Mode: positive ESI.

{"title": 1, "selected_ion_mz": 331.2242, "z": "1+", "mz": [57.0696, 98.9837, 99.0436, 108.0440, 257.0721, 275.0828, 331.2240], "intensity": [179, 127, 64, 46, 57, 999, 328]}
The ion is C19H32NaO3+. Another ion of the same compound would help confirm this. Much of the strong signal is not assigned to this ion. Observed at 15.5 min.

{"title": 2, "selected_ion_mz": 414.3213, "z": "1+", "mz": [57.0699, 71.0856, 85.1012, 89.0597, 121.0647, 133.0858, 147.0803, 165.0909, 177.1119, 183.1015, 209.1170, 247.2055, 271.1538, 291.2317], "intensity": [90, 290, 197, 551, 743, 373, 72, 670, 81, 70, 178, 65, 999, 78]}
C23H44NO5+; most likely C23H40O5 as [M+NH4]+. No structure assigned. Observed at 15.5 min.
Annotated peaks: 271.1538: C14H23O5+ loss of C9H21N; 209.1170: C12H17O3+; 183.1015: C10H15O3+; 165.0909: C10H13O2+; 147.0803: C10H11O+; 121.0647: C8H9O+; 85.1012: C6H13+; 71.0856: C5H11+; 57.0699: C4H9+
Chance of each structure for C23H40O5 [M+NH4]+: CCCCCCC(C)(C)c1ccc(OCCOCCOCCOCCO)cc1 (0.30); other (0.70)

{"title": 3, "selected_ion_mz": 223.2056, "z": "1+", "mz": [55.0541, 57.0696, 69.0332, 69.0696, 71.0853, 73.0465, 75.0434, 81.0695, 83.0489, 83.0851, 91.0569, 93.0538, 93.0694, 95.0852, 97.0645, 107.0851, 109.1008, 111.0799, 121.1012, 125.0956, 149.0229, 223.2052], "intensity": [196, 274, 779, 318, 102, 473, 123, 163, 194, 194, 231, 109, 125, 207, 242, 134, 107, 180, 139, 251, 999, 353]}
C15H27O+; most likely C15H26O as [M+H]+. No structure assigned. Observed at 15.6 min.
Annotated peaks: 223.2052: C15H27O+ precursor; 125.0956: C8H13O+ loss of C7H14; 121.1012: C9H13+ loss of C6H14O; 111.0799: C7H11O+ loss of C8H16; 109.1008: C8H13+ loss of C7H14O; 107.0851: C8H11+ loss of C7H16O; 97.0645: C6H9O+ loss of C9H18; 95.0852: C7H11+ loss of C8H16O; 93.0694: C7H9+ loss of C8H18O; 83.0851: C6H11+ loss of C9H16O; 83.0489: C5H7O+ loss of C10H20; 81.0695: C6H9+ loss of C9H18O; 71.0853: C5H11+ loss of C10H16O; 69.0696: C5H9+ loss of C10H18O; 69.0332: C4H5O+ loss of C11H22; 57.0696: C4H9+ loss of C11H18O; 55.0541: C4H7+ loss of C11H20O

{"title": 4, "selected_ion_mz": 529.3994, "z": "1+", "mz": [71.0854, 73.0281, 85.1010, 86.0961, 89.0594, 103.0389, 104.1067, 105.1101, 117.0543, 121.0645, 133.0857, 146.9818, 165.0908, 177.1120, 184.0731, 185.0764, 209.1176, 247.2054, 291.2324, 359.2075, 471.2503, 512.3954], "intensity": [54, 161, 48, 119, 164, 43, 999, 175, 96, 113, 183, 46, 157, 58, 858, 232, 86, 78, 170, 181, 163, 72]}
By mass alone: 165.0908 C10H13O2+, 133.0857 C6H13O3+, 121.0645 C8H9O+, 117.0543 C5H9O3+, 104.1067 C5H14NO+, 89.0594 C4H9O2+, 86.0961 C5H12N+, 73.0281 C3H5O2+, 71.0854 C5H11+. Observed at 15.6 min.

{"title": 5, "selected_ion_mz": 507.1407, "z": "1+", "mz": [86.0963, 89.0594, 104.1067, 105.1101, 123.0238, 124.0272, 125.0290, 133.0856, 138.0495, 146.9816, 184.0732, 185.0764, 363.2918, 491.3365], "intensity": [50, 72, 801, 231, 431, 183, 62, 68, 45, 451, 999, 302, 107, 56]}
By mass alone: 133.0856 C6H13O3+, 104.1067 C5H14NO+, 89.0594 C4H9O2+. Observed at 15.6 min.

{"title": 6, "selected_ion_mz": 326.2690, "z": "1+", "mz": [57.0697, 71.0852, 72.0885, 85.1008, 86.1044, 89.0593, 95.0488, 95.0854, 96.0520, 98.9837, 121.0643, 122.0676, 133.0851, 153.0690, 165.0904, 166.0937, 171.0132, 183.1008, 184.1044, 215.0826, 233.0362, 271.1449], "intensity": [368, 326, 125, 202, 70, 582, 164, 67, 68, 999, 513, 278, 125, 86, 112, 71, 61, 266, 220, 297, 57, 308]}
C19H36NO3+; most likely C19H32O3 as [M+NH4]+. No structure assigned. Observed at 15.6 min.
Annotated peaks: 183.1008: C10H15O3+ loss of C9H21N; 165.0904: C10H13O2+ loss of C9H23NO; 121.0643: C8H9O+; 95.0854: C7H11+; 95.0488: C6H7O+; 85.1008: C6H13+; 71.0852: C5H11+; 57.0697: C4H9+

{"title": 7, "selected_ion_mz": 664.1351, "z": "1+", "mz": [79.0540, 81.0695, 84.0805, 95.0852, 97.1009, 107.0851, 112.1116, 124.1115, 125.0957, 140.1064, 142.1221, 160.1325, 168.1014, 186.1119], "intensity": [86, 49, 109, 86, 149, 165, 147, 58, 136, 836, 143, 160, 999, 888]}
Candidate ion formulas, none certain: C25H30NO20+ (100% of fragment height). If C25H30NO20+: assigned ions: 186.1119 C9H16NO3+, 168.1014 C9H14NO2+, 160.1325 C8H18NO2+, 125.0957 C8H13O+, 107.0851 C8H11+, 97.1009 C7H13+, 95.0852 C7H11+, 81.0695 C6H9+, 79.0540 C6H7+. Observed at 15.6 min.

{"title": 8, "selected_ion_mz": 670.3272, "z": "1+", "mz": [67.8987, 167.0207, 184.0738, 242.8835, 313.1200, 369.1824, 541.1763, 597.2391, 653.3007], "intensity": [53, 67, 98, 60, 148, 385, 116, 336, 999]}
C33H54NO9P2+; most likely C33H50O9P2 as [M+NH4]+. No structure assigned. Observed at 15.6 min.
Annotated peaks: 653.3007: C33H51O9P2+ loss of NH3; 369.1824: C19H30O5P+; 313.1200: C15H22O5P+

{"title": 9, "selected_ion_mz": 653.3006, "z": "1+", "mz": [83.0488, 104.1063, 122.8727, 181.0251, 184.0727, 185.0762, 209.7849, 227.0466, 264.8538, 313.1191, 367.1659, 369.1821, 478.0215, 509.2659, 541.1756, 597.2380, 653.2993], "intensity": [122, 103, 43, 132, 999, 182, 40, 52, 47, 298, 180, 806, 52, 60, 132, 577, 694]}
By mass alone: 104.1063 C5H14NO+, 83.0488 C5H7O+. Observed at 15.6 min.

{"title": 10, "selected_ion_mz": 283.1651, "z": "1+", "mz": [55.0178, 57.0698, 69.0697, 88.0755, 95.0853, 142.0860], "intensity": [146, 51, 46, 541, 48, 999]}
Tentative composition C14H23N2O4+. Observed at 15.6 min.
Annotated peaks: 142.0860: C7H12NO2+ loss of C7H11NO2; 95.0853: C7H11+ loss of C7H12N2O4; 88.0755: C4H10NO+ loss of C10H13NO3; 69.0697: C5H9+; 57.0698: C4H9+; 55.0178: C3H3O+

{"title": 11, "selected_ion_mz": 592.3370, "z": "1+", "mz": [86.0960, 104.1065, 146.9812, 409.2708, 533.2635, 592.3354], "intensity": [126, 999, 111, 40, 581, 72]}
A weak lead: LPC 22:5, C30H52NO7P, [M+Na]+. Observed at 15.7 min.
Annotated peaks: 592.3354: C30H52NNaO7P+ precursor; 533.2635: C27H43NaO7P+ loss of C3H9N; 146.9812: C2H5NaO4P+; 104.1065: C5H14NO+; 86.0960: C5H12N+

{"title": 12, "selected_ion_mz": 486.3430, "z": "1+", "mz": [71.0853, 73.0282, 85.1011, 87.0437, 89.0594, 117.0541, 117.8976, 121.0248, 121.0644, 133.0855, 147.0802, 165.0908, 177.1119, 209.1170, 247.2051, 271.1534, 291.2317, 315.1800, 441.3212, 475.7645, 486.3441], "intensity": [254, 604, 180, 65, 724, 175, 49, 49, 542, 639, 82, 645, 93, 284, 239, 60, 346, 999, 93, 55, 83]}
C26H48NO7+; most likely C26H44O7 as [M+NH4]+. No structure assigned. Observed at 15.7 min.
Annotated peaks: 486.3441: C26H48NO7+ precursor; 441.3212: C25H45O6+ loss of CH3NO; 315.1800: C16H27O6+ loss of C10H21NO; 291.2317: C19H31O2+ loss of C7H17NO5; 271.1534: C14H23O5+; 247.2051: C17H27O+; 209.1170: C12H17O3+; 165.0908: C10H13O2+; 147.0802: C10H11O+; 121.0644: C8H9O+; 117.0541: C5H9O3+; 87.0437: C4H7O2+; 85.1011: C6H13+; 73.0282: C3H5O2+; 71.0853: C5H11+
Chance of each structure for C26H44O7 [M+NH4]+: CCCCCCCCCc1ccc(OCCOCCOCCOCCOCCC(=O)O)cc1 (0.13); other (0.87)

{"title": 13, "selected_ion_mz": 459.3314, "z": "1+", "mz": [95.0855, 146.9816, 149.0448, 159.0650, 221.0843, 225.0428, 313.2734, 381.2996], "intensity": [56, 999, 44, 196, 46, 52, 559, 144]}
Tentative composition C25H47O7+. Another ion of the same compound would help confirm this. Observed at 15.7 min.

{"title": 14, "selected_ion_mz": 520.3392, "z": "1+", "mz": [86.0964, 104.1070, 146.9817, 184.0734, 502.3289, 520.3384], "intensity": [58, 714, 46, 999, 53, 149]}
C26H51NO7P+; most likely C26H50NO7P as [M+H]+. No structure assigned. Class: Glycerophospholipids. Observed at 15.7 min.
Annotated peaks: 520.3384: C26H51NO7P+ precursor; 502.3289: C26H49NO6P+ loss of H2O; 184.0734: C5H15NO4P+; 104.1070: C5H14NO+; 86.0964: C5H12N+

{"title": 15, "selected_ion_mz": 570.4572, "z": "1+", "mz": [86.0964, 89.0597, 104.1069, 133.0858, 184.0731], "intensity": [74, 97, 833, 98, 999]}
By mass alone: 133.0858 C6H13O3+, 104.1069 C5H14NO+, 89.0597 C4H9O2+, 86.0964 C5H12N+. Observed at 15.7 min.

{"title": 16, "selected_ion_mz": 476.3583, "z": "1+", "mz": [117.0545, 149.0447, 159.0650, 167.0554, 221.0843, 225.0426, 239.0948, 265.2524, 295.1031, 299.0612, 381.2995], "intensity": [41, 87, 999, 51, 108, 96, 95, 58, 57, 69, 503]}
Likely siloxane background ion. Observed at 15.7 min.

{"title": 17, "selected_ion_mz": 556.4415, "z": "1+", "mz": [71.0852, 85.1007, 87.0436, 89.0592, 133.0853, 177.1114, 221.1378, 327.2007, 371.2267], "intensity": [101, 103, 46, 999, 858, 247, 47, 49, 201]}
[M+NH4]+ of C28H58O9; a weak lead is Octaethylene glycol monododecyl ether, CCCCCCCCCCCCOCCOCCOCCOCCOCCOCCOCCOCCO or something close to it. Class: Organooxygen compounds. Observed at 15.7 min.
Annotated peaks: 371.2267: C16H35O9+ loss of C12H27N; 327.2007: C14H31O8+; 221.1378: C10H21O5+; 177.1114: C8H17O4+; 133.0853: C6H13O3+; 89.0592: C4H9O2+; 87.0436: C4H7O2+; 85.1007: C6H13+; 71.0852: C5H11+
Chance of each structure for C28H58O9 [M+NH4]+: Octaethylene glycol monododecyl ether, CCCCCCCCCCCCOCCOCCOCCOCCOCCOCCOCCOCCO (0.43); other (0.57)

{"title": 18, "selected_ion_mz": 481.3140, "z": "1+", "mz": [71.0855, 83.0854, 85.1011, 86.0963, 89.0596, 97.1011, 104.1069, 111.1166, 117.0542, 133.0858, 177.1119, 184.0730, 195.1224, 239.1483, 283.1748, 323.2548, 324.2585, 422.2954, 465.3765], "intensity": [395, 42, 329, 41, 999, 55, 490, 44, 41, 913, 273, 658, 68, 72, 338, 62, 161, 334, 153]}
By mass alone: 133.0858 C6H13O3+, 104.1069 C5H14NO+, 97.1011 C7H13+, 89.0596 C4H9O2+, 85.1011 C6H13+, 71.0855 C5H11+. Observed at 15.7 min.

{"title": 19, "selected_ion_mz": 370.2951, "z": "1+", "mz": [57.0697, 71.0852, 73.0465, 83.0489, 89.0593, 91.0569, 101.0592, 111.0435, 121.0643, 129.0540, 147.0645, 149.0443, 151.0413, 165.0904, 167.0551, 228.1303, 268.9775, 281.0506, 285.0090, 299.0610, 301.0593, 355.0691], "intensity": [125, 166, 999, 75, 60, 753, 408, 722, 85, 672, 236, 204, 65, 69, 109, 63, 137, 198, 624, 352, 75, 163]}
By mass alone: 149.0443 C5H9O5+, 129.0540 C6H9O3+, 121.0643 C8H9O+, 111.0435 C6H7O2+, 101.0592 C5H9O2+, 89.0593 C4H9O2+, 83.0489 C5H7O+, 71.0852 C5H11+, 57.0697 C4H9+. Observed at 15.7 min.

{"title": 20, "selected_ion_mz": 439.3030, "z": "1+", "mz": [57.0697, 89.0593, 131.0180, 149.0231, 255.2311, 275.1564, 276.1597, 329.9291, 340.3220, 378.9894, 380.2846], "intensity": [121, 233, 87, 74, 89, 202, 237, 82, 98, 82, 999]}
The ion is C23H44NaO6+. A better scan would help confirm this. Much of the strong signal is not assigned to this ion. Observed at 15.7 min.

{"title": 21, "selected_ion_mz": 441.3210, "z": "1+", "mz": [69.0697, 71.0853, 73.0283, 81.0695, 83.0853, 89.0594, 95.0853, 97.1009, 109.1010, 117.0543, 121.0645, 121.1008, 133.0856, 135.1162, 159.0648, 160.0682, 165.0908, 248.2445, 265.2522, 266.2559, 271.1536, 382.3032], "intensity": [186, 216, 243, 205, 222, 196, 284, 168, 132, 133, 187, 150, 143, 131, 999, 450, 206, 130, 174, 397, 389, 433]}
C25H45O6+; most likely C25H44O6 as [M+H]+. No structure assigned. Class: Glycerolipids. Observed at 15.7 min.
Annotated peaks: 271.1536: C14H23O5+ loss of C11H22O; 265.2522: C18H33O+ loss of C7H12O5; 165.0908: C10H13O2+; 159.0648: C7H11O4+; 135.1162: C10H15+; 121.1008: C9H13+; 121.0645: C8H9O+; 117.0543: C5H9O3+; 109.1010: C8H13+; 97.1009: C7H13+; 95.0853: C7H11+; 83.0853: C6H11+; 81.0695: C6H9+; 73.0283: C3H5O2+; 71.0853: C5H11+; 69.0697: C5H9+

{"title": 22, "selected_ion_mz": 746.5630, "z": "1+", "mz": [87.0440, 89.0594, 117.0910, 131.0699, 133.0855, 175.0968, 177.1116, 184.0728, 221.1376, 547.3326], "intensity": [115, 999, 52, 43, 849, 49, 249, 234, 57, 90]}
Tentative composition C37H80NO13+. Class: Organooxygen compounds. Observed at 15.7 min.
Annotated peaks: 547.3326: C24H51O13+ loss of C13H29N; 221.1376: C10H21O5+; 184.0728: C9H12O4+•; 177.1116: C8H17O4+; 175.0968: C8H15O4+; 133.0855: C6H13O3+; 131.0699: C6H11O3+; 117.0910: C6H13O2+; 89.0594: C4H9O2+; 87.0440: C4H7O2+
Chance of each structure for C37H76O13 [M+NH4]+: CCCCCCCCCCCCCOCCOCCOCCOCCOCCOCCOCCOCCOCCOCCOCCOCCO (0.16); CCCCCCCCCCCC(C)OCCOCCOCCOCCOCCOCCOCCOCCOCCOCCOCCOCCO (in silico) (0.06); other (0.78)

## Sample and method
Species: Homo sapiens
Instrument: Orbitrap Eclipse
Material: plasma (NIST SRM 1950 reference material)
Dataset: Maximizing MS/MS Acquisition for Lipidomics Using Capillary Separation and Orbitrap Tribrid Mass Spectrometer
